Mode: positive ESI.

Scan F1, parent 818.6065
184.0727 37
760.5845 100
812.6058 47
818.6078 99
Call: Best ion formula, uncertain: C48H85NO7P+. This scan alone may not settle the call. Much of the strong signal is not assigned to this ion. It comes off at 6.7 min.

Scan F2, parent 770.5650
184.0726 22 C5H15NO4P+
681.4708 14 C38H68NO7P+•
698.4976 4
770.5684 100 precursor
Call: Best ion formula, uncertain: C43H81NO8P+. It comes off at 6.2 min.

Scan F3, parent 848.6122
184.0726 20 C5H15NO4P+
818.6036 37 C48H85NO7P+ (CH2O lost)
836.6110 3
837.6190 5
838.6234 2
848.6147 100 precursor
Call: Best ion formula, uncertain: C49H87NO8P+. (p = 0.89). It comes off at 7.2 min.

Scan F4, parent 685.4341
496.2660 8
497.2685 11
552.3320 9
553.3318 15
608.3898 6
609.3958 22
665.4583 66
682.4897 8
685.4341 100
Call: Ion formula C42H63NaO4P+; adduct and structure open. This ion alone may not settle the call. It comes off at 7.7 min.

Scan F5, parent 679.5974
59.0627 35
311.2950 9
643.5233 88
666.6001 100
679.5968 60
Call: Likely inorganic or metal-containing ion. (p = 0.80). It comes off at 8.1 min.

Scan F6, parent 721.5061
59.0623 7
495.2635 7 C30H40O4P+
551.3266 7 C34H48O4P+
580.5382 5
607.3883 9 C38H56O4P+
663.4525 17 C42H64O4P+ (C2H6N2 lost)
685.4305 1
708.5099 17
719.1974 1
721.5065 100 precursor
Call: Best ion formula, uncertain: C44H70N2O4P+. This ion alone may not settle the call. (p = 0.87). It comes off at 7.7 min.

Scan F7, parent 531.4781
107.0463 22
149.0593 86 C9H9O2+
163.1088 33
167.0706 42 C9H11O3+
363.1830 9
419.3529 100 C27H47O3+
475.2899 14
475.3435 14
475.4190 81
531.4797 21 precursor
Call: Tentatively Irganox 1076, CCCCCCCCCCCCCCCCCCOC(=O)CCc1cc(C(C)(C)C)c(O)c(C(C)(C)C)c1 or a related isomer (C35H62O3, [M+H]+). This scan alone may not settle the call. (p = 0.54). It comes off at 8.2 min.
Ranked candidates for C35H62O3 [M+H]+: Irganox 1076, CCCCCCCCCCCCCCCCCCOC(=O)CCc1cc(C(C)(C)C)c(O)c(C(C)(C)C)c1 0.54; octadecyl 3-(2,6-ditert-butyl-4-hydroxyphenyl)propanoate, CCCCCCCCCCCCCCCCCCOC(=O)CCc1c(C(C)(C)C)cc(O)cc1C(C)(C)C 0.04; CC(C)CCCCCCCCCCCCCCCOC(=O)CCc1cc(C(C)(C)C)c(O)c(C(C)(C)C)c1 0.03; not listed 0.39

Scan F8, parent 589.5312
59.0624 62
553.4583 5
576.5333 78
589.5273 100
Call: Ion formula C37H69N2O3+; adduct and structure open. This ion alone may not settle the call. Much of the strong signal is not assigned to this ion. It comes off at 8.2 min.

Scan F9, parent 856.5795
184.0729 5
601.5169 2
651.5322 1
673.5156 12
742.5713 20
769.5901 1
797.5066 14 C45H75NaO8P+ (C3H9N lost)
798.5967 2
856.5817 100 precursor
Call: Ion formula C48H84NNaO8P+; adduct and structure open. (p = 0.91). It comes off at 6.7 min.

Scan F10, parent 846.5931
184.0727 16 C5H15NO4P+
758.5665 4
759.5668 1 C46H80O6P+ (C3H5NO2 lost)
786.4747 3
787.4678 4
808.5813 3 C46H83NO8P+ (C3H2 lost)
816.5872 19 C48H83NO7P+ (CH2O lost)
846.5985 100 precursor
Call: Best ion formula, uncertain: C49H85NO8P+. It comes off at 6.6 min.

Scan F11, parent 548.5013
107.0488 11 C7H7O+
149.0591 43 C9H9O2+
163.1105 6 C11H15O+
167.0696 21 C9H11O3+
419.3520 89 C27H47O3+
475.4145 100 C31H55O3+ (C4H11N lost)
531.4765 11 C35H63O3+ (NH3 lost)
548.5035 60 precursor
Call: [M+NH4]+ of C35H62O3; probably Irganox 1076, CCCCCCCCCCCCCCCCCCOC(=O)CCc1cc(C(C)(C)C)c(O)c(C(C)(C)C)c1 or a near isomer. (p = 0.77). It comes off at 8.2 min.
Ranked candidates for C35H62O3 [M+NH4]+: Irganox 1076, CCCCCCCCCCCCCCCCCCOC(=O)CCc1cc(C(C)(C)C)c(O)c(C(C)(C)C)c1 0.77; octadecyl 3-(2,3-ditert-butyl-4-hydroxyphenyl)propanoate, CCCCCCCCCCCCCCCCCCOC(=O)CCc1ccc(O)c(C(C)(C)C)c1C(C)(C)C 0.03; not listed 0.20

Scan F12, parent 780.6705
264.2686 11 C18H34N+
576.5353 9 C37H70NO3+
589.4606 5
589.5290 33
597.4859 7
600.6063 6 C41H78NO+
618.6111 3
721.4771 7
745.6271 3
780.6696 100 precursor
Call: Probably HexCer 41:1;O2, C47H91NO8, as [M+H-H2O]+. (p = 0.76). It comes off at 8.2 min.

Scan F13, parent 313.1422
83.0856 4 C6H11+
91.0549 47 C7H7+
149.0228 100 C8H5O3+
205.0846 26 C12H13O3+
212.1261 4
296.1953 9
313.1465 16 precursor
Call: [M+H]+ of C19H20O4; probably Benzyl butyl phthalate, CCCCOC(=O)c1ccccc1C(=O)OCc1ccccc1 or a near isomer. (p = 0.80). It comes off at 8.0 min.
Ranked candidates for C19H20O4 [M+H]+: Benzyl butyl phthalate, CCCCOC(=O)c1ccccc1C(=O)OCc1ccccc1 0.44; not listed 0.56

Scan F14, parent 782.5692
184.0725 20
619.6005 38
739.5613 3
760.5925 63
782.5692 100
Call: Best ion formula, uncertain: C44H81NO8P+. It comes off at 8.4 min.

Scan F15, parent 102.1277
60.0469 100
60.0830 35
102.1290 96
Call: Best ion formula, uncertain: C6H16N+. It comes off at 7.7 min.

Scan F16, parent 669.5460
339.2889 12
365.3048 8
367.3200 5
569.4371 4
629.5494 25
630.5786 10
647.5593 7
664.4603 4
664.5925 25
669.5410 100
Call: Ion formula C41H74NaO5+; adduct and structure open. It comes off at 8.3 min.

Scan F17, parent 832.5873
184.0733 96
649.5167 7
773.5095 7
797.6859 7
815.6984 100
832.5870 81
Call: Ion formula C48H83NO8P+; adduct and structure open. It comes off at 8.4 min.

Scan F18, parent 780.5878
184.0720 6 C5H15NO4P+
389.3049 23 C25H41O3+
392.2899 10 C20H43NO4P+
565.5565 3 C37H73O3+
579.5328 3 C37H71O4+
639.5706 9 C43H75O3+
641.5081 3
706.5704 2
764.6057 24
780.5914 100 precursor
Call: Ion formula C45H83NO7P+; adduct and structure open. (p = 1.00). It comes off at 7.8 min.

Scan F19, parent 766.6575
184.0729 1
264.2684 11 C18H34N+
337.2729 9 C21H37O3+
420.3228 5
586.5941 5 C40H76NO+
588.6119 1
604.6000 2 C40H78NO2+
615.5714 3 C41H75O3+
756.5876 28
766.6536 100 precursor
Call: Best ion formula, uncertain: C46H88NO7+. (p = 0.74). It comes off at 8.0 min.

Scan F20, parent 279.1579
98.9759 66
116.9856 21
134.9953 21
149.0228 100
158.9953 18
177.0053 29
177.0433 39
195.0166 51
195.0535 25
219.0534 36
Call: Ion formula C16H23O4+; adduct and structure open. May be an in-source fragment. Much of the strong signal is not assigned to this ion. It comes off at 8.3 min.

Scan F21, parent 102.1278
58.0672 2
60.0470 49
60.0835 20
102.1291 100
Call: Best ion formula, uncertain: C6H16N+. It comes off at 8.2 min.

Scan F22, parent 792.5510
184.0728 16 C5H15NO4P+
185.0760 5
186.0770 4
651.5333 100 C43H71O4+
789.6083 56
792.5545 100 precursor
Call: Best ion formula, uncertain: C45H79NO8P+. This scan alone may not settle the call. (p = 0.69). It comes off at 7.0 min.

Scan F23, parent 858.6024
184.0731 17 C5H15NO4P+
820.5824 12 C47H83NO8P+ (C3H2 lost)
858.6010 100 precursor
Call: C50H85NO8P+; most likely C50H84NO8P as [M+H]+. No structure assigned. (p = 0.84). It comes off at 6.5 min.

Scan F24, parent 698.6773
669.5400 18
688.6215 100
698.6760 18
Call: Likely inorganic or metal-containing ion. (p = 0.80). It comes off at 8.3 min.

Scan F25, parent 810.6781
184.0732 24 C9H12O4+•
264.2689 20 C18H34N+
612.6075 12 C42H78NO+
630.6187 43 C42H80NO2+
648.6290 6 C42H82NO3+
790.6326 13
792.6719 100 C48H90NO7+ (H2O lost)
Call: A weak lead: HexCer 42:2;O2, C48H91NO8, [M+H]+. (p = 0.55). It comes off at 8.0 min.

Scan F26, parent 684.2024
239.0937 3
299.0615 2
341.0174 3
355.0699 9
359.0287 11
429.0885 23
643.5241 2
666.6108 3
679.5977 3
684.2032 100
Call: Likely siloxane background ion. (p = 0.95). It comes off at 8.1 min.

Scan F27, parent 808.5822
184.0732 38
625.5143 3
667.5995 7 C43H80NaO3+
749.5034 5 C41H75NaO8P+ (C3H9N lost)
801.6827 49
808.5859 100 precursor
Call: Ion formula C44H84NNaO8P+; adduct and structure open. (p = 0.98). It comes off at 8.1 min.

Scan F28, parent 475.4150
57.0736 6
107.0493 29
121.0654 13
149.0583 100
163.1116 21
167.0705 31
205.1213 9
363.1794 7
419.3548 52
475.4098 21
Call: Best ion formula, uncertain: C31H55O3+. This scan alone may not settle the call. It comes off at 8.2 min.

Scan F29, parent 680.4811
439.2018 4 C26H32O4P+
495.2640 20 C30H40O4P+
551.3270 24 C34H48O4P+
607.3891 34 C38H56O4P+ (C4H11N lost)
663.4498 100 C42H64O4P+ (NH3 lost)
680.4773 10 precursor
Call: [M+NH4]+ of C42H63O4P, probably Tris(2,4-di-tert-butylphenyl)phosphate, CC(C)(C)c1ccc(OP(=O)(Oc2ccc(C(C)(C)C)cc2C(C)(C)C)Oc2ccc(C(C)(C)C)cc2C(C)(C)C)c(C(C)(C)C)c1. (p = 0.73). It comes off at 7.7 min.
Ranked candidates for C42H63O4P [M+NH4]+: Tris(2,4-di-tert-butylphenyl)phosphate, CC(C)(C)c1ccc(OP(=O)(Oc2ccc(C(C)(C)C)cc2C(C)(C)C)Oc2ccc(C(C)(C)C)cc2C(C)(C)C)c(C(C)(C)C)c1 0.73; tris(3,5-ditert-butylphenyl) phosphate, CC(C)(C)c1cc(OP(=O)(Oc2cc(C(C)(C)C)cc(C(C)(C)C)c2)Oc2cc(C(C)(C)C)cc(C(C)(C)C)c2)cc(C(C)(C)C)c1 0.04; not listed 0.23

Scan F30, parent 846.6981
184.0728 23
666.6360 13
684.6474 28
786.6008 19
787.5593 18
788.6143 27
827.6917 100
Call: Precursor loses C6H10O5 to 684.6474, C6H12O6 to 666.6360. It comes off at 8.1 min.

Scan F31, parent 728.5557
337.2729 49 C21H37O3+
392.2910 24 C20H43NO4P+
460.2813 3 C23H43NO6P+
587.5381 14 C39H71O3+
728.5574 100 precursor
Call: A weak lead: PE O-36:3, C41H78NO7P, [M+H]+. (p = 0.52). It comes off at 7.4 min.

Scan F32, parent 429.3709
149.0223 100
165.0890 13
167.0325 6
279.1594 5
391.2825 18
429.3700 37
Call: Ion formula C29H49O2+; adduct and structure open. This scan alone may not settle the call. Much of the strong signal is not assigned to this ion. It comes off at 7.7 min.

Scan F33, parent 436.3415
149.0229 100 C8H5O3+
167.0329 8 C8H7O4+
279.1581 9 C16H23O4+
391.2856 24 C24H39O4+ (C2H7N lost)
436.3414 13 precursor
Call: Best ion formula, uncertain: C26H46NO4+. The call may need more than this one scan. (p = 0.65). It comes off at 8.0 min.

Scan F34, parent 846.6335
184.0720 18
652.5984 27
776.5894 40
787.5565 4 C45H81NaO7P+ (C3H9N lost)
788.6114 37 C48H85O6P+•
788.6662 14
835.6642 77
846.6348 100 precursor
Call: Best ion formula, uncertain: C48H90NNaO7P+. Likely class: Glycerophospholipids. (p = 0.82). It comes off at 7.8 min.

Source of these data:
Organism: Mus musculus
Time: 10 months
Treatment: maternal Mediterranean high-fat diet, no BPA
Material: plasma
Study: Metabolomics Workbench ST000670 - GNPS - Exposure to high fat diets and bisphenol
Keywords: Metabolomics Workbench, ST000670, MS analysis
